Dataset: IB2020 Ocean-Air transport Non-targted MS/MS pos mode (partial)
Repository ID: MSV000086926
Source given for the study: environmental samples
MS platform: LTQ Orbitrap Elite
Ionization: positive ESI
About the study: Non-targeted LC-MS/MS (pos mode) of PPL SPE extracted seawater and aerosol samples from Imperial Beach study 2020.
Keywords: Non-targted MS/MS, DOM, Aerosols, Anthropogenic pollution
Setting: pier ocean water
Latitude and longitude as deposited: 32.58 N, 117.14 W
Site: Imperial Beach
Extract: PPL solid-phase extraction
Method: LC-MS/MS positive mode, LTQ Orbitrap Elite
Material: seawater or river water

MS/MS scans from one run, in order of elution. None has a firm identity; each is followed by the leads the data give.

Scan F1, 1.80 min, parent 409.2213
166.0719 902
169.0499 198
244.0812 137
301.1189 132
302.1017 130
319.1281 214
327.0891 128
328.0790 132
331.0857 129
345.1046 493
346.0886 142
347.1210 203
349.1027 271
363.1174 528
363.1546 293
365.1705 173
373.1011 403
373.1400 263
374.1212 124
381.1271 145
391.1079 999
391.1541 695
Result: Small ions: 169.0499 C9H5N4+, 166.0719 C6H8N5O+. No confident formula. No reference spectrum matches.

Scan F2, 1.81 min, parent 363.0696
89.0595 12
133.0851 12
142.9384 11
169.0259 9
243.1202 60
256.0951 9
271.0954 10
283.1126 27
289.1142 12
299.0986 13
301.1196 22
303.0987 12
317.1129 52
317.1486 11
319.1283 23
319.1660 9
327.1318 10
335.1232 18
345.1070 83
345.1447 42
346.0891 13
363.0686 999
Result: Neutral losses: SO3 to 283.1126. Small ions: 133.0851 C6H13O3+, 89.0595 C4H9O2+. No confident formula. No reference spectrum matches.

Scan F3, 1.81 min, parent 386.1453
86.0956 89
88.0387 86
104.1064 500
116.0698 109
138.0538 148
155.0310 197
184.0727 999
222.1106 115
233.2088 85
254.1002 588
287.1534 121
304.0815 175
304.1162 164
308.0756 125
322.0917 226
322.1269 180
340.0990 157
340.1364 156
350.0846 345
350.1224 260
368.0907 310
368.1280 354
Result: Neutral losses: 2 H2O to 350.1224. Small ions: 116.0698 C5H10NO2+, 104.1064 C5H14NO+, 88.0387 C3H6NO2+, 86.0956 C5H12N+. No confident formula. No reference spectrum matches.

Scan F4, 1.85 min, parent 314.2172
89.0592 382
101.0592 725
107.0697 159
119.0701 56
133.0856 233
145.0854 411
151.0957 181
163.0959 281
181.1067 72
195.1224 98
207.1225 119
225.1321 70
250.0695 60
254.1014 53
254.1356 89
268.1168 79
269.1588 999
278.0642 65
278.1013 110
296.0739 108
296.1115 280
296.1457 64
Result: Likely formula C13H28O7 ([M+NH4]+, ion C13H32NO7+). Estimated probability 0.84.
Annotated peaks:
89.0592: C4H9O2+
101.0592: C5H9O2+
107.0697: C4H11O3+
119.0701: C5H11O3+ (loss of C8H21NO4)
133.0856: C6H13O3+ (loss of C7H19NO4)
145.0854: C7H13O3+ (loss of C6H19NO4)
151.0957: C6H15O4+ (loss of C7H17NO3)
163.0959: C7H15O4+ (loss of C6H17NO3)
181.1067: C7H17O5+ (loss of C6H15NO2)
195.1224: C8H19O5+ (loss of C5H13NO2)
225.1321: C9H21O6+ (loss of C4H11NO)
269.1588: C11H25O7+ (loss of C2H7N)

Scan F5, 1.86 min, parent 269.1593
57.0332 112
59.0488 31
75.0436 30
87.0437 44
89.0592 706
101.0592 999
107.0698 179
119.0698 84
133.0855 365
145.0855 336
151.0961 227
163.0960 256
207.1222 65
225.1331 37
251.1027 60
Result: Ranked ion formulas (unconfirmed): C11H25O7+ (score 0.84, explains 85%). The first would be C11H24O7 as [M+H]+. If C11H25O7+: main product ions: 207.1222 C9H19O5+, 163.0960 C7H15O4+, 151.0961 C6H15O4+, 145.0855 C7H13O3+, 133.0855 C6H13O3+, 119.0698 C5H11O3+, 107.0698 C4H11O3+, 101.0592 C5H9O2+, 89.0592 C4H9O2+, 87.0437 C4H7O2+, 57.0332 C3H5O+. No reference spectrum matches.

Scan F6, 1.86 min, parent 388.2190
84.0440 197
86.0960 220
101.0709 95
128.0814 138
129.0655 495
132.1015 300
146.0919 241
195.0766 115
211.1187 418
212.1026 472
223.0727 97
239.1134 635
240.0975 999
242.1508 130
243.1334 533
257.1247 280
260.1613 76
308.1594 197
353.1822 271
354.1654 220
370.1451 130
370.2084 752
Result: Tentatively Gln-Gln-Ile, CCC(C)C(NC(=O)C(CCC(N)=O)NC(=O)C(N)CCC(N)=O)C(=O)O or a related isomer (C16H29N5O6, [M+H]+). Estimated probability 0.50.
Chance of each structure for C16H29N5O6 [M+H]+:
0.28 Gln-Gln-Leu, CC(C)CC(NC(=O)C(CCC(N)=O)NC(=O)C(N)CCC(N)=O)C(=O)O
0.15 Gln-Gln-Ile, CCC(C)C(NC(=O)C(CCC(N)=O)NC(=O)C(N)CCC(N)=O)C(=O)O
0.57 something else
Annotated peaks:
84.0440: C4H6NO+
86.0960: C5H12N+
101.0709: C4H9N2O+
128.0814: C5H10N3O+
129.0655: C5H9N2O2+
132.1015: C6H14NO2+
146.0919: C5H12N3O2+
195.0766: C9H11N2O3+ (loss of C7H19N3O3)
211.1187: C9H15N4O2+ (loss of C7H15NO4)
212.1026: C9H14N3O3+ (loss of C7H16N2O3)
239.1134: C10H15N4O3+ (loss of C6H15NO3)
240.0975: C10H14N3O4+ (loss of C6H16N2O2)
243.1334: C11H19N2O4+ (loss of C5H11N3O2)
257.1247: C12H19NO5+•
308.1594: C15H22N3O4+ (loss of CH8N2O2)

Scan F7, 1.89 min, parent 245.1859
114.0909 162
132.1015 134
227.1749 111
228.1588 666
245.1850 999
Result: [M+H]+ of C12H24N2O3, probably N-(6-aminohexanoyl)-6-aminohexanoic acid, NCCCCCC(=O)NCCCCCC(=O)O. Likely class: Fatty Acyls. Estimated probability 0.73.
Chance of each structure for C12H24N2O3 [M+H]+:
0.73 N-(6-aminohexanoyl)-6-aminohexanoic acid, NCCCCCC(=O)NCCCCCC(=O)O
0.27 something else
Annotated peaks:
114.0909: C6H12NO+ (loss of C6H13NO2)
132.1015: C6H14NO2+ (loss of C6H11NO)
227.1749: C12H23N2O2+ (loss of H2O)
228.1588: C12H22NO3+ (loss of NH3)
245.1850: C12H25N2O3+ (precursor)

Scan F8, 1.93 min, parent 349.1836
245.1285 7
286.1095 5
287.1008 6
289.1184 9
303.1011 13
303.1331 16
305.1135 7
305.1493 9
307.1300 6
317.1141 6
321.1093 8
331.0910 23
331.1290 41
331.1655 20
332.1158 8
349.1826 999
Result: The ion is C14H30NaO8+. Another ion of the same compound would help confirm this.

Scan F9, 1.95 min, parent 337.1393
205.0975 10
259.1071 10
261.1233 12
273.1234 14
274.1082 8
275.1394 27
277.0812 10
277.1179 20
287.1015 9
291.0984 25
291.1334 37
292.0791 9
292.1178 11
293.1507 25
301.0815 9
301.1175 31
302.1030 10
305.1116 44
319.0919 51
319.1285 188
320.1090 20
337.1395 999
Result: Tentative composition C16H21N2O6+. Estimated probability 0.85.
Annotated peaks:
259.1071: C14H15N2O3+ (loss of C2H6O3)
261.1233: C14H17N2O3+ (loss of C2H4O3)
277.0812: C13H13N2O5+ (loss of C3H8O)
277.1179: C14H17N2O4+ (loss of C2H4O2)
287.1015: C15H15N2O4+ (loss of CH6O2)
291.1334: C15H19N2O4+ (loss of CH2O2)
292.1178: C15H18NO5+ (loss of CH3NO)
301.1175: C16H17N2O4+ (loss of 2 H2O)
305.1116: C15H17N2O5+ (loss of CH4O)
319.1285: C16H19N2O5+ (loss of H2O)
337.1395: C16H21N2O6+ (precursor)

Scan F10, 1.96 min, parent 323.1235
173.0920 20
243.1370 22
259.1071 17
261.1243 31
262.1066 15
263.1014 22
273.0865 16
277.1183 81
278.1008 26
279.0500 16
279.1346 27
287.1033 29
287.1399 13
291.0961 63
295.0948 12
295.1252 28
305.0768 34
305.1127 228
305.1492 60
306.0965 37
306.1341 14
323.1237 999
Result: Tentative composition C15H19N2O6+. Estimated probability 0.53.
Annotated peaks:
173.0920: C7H13N2O3+ (loss of C8H6O3)
259.1071: C14H15N2O3+ (loss of CH2O2 + H2O)
262.1066: C14H16NO4+ (loss of CH3NO2)
263.1014: C13H15N2O4+ (loss of C2H4O2)
273.0865: C14H13N2O4+ (loss of CH6O2)
278.1008: C14H16NO5+ (loss of CH3NO)
291.0961: C14H15N2O5+ (loss of CH4O)
305.1127: C15H17N2O5+ (loss of H2O)
306.0965: C15H16NO6+ (loss of NH3)
323.1237: C15H19N2O6+ (precursor)

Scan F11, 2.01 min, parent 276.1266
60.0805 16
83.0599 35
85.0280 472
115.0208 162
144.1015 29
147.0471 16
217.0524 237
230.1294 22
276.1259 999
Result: Tentative composition C12H22NO4S+. Estimated probability 0.88.
Annotated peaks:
85.0280: C4H5O2+ (loss of C8H17NO2S)
115.0208: C5H7OS+ (loss of C7H15NO3)
144.1015: C7H14NO2+ (loss of C5H8O2S)
217.0524: C9H13O4S+ (loss of C3H9N)
276.1259: C12H22NO4S+ (precursor)

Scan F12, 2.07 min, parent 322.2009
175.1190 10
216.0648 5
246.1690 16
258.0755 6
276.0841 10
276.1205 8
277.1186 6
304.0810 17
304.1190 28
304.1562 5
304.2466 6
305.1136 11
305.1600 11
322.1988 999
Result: Tentative composition C18H28NO4+. This spectrum alone may not be enough to confirm it.

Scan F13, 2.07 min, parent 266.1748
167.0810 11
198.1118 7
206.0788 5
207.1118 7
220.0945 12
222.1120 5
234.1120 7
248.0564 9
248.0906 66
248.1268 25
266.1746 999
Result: Tentative composition C15H24NO3+. A better scan would help confirm this.

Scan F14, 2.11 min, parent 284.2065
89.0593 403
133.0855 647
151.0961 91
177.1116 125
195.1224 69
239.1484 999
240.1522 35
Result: Tentatively 3,6,9,12,15-Pentaoxaheptadecan-1-ol, CCOCCOCCOCCOCCOCCO (C12H26O6, [M+NH4]+). Likely class: Organooxygen compounds. Estimated probability 0.55.
Chance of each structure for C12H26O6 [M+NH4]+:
0.55 3,6,9,12,15-Pentaoxaheptadecan-1-ol, CCOCCOCCOCCOCCOCCO
0.45 something else
Annotated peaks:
89.0593: C4H9O2+ (loss of C8H21NO4)
133.0855: C6H13O3+ (loss of C6H17NO3)
151.0961: C6H15O4+ (loss of C6H15NO2)
195.1224: C8H19O5+ (loss of C4H11NO)
239.1484: C10H23O6+ (loss of C2H7N)

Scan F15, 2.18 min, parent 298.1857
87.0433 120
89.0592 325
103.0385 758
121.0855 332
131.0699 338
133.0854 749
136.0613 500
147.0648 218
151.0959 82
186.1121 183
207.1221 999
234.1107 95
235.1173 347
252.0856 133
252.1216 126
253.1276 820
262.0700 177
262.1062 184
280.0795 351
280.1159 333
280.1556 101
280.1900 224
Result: Likely formula C12H24O7 ([M+NH4]+, ion C12H28NO7+). Estimated probability 0.80.
Chance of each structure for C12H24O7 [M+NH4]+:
0.26 CCOC(=O)COCCOCCOCCOCCO
0.74 something else
Annotated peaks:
87.0433: C4H7O2+
89.0592: C4H9O2+
103.0385: C4H7O3+ (loss of C8H21NO4)
121.0855: C5H13O3+ (loss of C7H15NO4)
131.0699: C6H11O3+ (loss of C6H17NO4)
133.0854: C6H13O3+ (loss of C6H15NO4)
147.0648: C6H11O4+ (loss of C6H17NO3)
151.0959: C6H15O4+ (loss of C6H13NO3)
186.1121: C9H16NO3+ (loss of C3H12O4)
207.1221: C9H19O5+ (loss of C3H9NO2)
235.1173: C10H19O6+ (loss of C2H9NO)
253.1276: C10H21O7+ (loss of C2H7N)

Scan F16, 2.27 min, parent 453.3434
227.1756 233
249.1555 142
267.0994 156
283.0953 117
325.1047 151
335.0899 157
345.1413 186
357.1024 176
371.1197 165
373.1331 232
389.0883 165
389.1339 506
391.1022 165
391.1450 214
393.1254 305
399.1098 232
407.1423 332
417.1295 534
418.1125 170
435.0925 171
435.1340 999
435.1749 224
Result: Tentative composition C24H45N4O4+. A better scan would help confirm this.

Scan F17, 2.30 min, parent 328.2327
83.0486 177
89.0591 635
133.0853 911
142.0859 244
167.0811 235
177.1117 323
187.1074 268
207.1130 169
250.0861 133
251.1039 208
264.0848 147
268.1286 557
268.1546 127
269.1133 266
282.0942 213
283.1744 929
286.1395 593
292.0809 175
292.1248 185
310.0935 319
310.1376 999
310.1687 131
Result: Tentative composition C14H34NO7+. A better scan would help confirm this.

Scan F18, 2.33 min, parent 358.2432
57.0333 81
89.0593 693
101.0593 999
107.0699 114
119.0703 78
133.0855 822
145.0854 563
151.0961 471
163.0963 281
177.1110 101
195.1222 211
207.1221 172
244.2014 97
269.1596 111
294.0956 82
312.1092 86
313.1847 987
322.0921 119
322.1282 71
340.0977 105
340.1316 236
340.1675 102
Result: Likely formula C15H32O8 ([M+NH4]+, ion C15H36NO8+). Estimated probability 0.85.
Annotated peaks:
57.0333: C3H5O+
89.0593: C4H9O2+
101.0593: C5H9O2+
107.0699: C4H11O3+
119.0703: C5H11O3+
133.0855: C6H13O3+
145.0854: C7H13O3+
151.0961: C6H15O4+
163.0963: C7H15O4+ (loss of C8H21NO4)
177.1110: C8H17O4+ (loss of C7H19NO4)
195.1222: C8H19O5+ (loss of C7H17NO3)
313.1847: C13H29O8+ (loss of C2H7N)

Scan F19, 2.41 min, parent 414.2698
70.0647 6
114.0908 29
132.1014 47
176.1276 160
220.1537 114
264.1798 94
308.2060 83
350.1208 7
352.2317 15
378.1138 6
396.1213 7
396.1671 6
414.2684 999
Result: Likely formula C18H39NO9 ([M+H]+, ion C18H40NO9+). Estimated probability 0.82.
Chance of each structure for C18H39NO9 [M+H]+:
0.19 OCCOCCOCCNCCOCCOCCOCCOCCOCCO
0.11 OCCOCCOCCN(CCOCCOCCO)CCOCCOCCO
0.03 OCCOCCOCCOCCOCCN(CCOCCO)CCOCCO (in silico)
0.67 something else
Annotated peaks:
114.0908: C6H12NO+
132.1014: C6H14NO2+
176.1276: C8H18NO3+
220.1537: C10H22NO4+ (loss of C8H18O5)
264.1798: C12H26NO5+ (loss of C6H14O4)
308.2060: C14H30NO6+ (loss of C4H10O3)
352.2317: C16H34NO7+ (loss of C2H6O2)
414.2684: C18H40NO9+ (precursor)

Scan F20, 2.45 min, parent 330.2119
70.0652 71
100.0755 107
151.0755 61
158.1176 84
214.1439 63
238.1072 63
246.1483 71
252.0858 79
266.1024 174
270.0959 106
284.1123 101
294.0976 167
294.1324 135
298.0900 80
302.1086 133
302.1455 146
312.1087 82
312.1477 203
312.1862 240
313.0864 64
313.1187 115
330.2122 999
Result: Tentative composition C13H32NO8+. Another ion of the same compound would help confirm this.

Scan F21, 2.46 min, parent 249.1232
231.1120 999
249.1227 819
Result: Likely formula C13H16N2O3 ([M+H]+, ion C13H17N2O3+). A better scan would help confirm this. Estimated probability 0.86.
Annotated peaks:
231.1120: C13H15N2O2+ (loss of H2O)
249.1227: C13H17N2O3+ (precursor)

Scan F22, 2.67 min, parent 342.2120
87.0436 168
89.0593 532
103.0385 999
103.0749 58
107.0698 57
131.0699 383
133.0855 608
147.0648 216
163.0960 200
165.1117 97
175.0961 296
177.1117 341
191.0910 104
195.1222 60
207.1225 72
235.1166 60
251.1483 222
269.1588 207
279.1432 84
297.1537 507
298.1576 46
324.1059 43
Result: Tentatively CCOC(=O)COCCOCCOCCOCCOCCO or a related isomer (C14H28O8, [M+NH4]+). Estimated probability 0.51.
Chance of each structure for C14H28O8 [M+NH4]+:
0.42 CCOC(=O)COCCOCCOCCOCCOCCO
0.58 something else
Annotated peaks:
87.0436: C4H7O2+
89.0593: C4H9O2+
103.0385: C4H7O3+
103.0749: C5H11O2+
107.0698: C4H11O3+
131.0699: C6H11O3+
133.0855: C6H13O3+
147.0648: C6H11O4+ (loss of C8H21NO4)
163.0960: C7H15O4+ (loss of C7H17NO4)
165.1117: C7H17O4+ (loss of C7H15NO4)
175.0961: C8H15O4+ (loss of C6H17NO4)
177.1117: C8H17O4+ (loss of C6H15NO4)
195.1222: C8H19O5+ (loss of C6H13NO3)
207.1225: C9H19O5+ (loss of C5H13NO3)
251.1483: C11H23O6+ (loss of C3H9NO2)
269.1588: C11H25O7+ (loss of C3H7NO)
279.1432: C12H23O7+ (loss of C2H9NO)
297.1537: C12H25O8+ (loss of C2H7N)
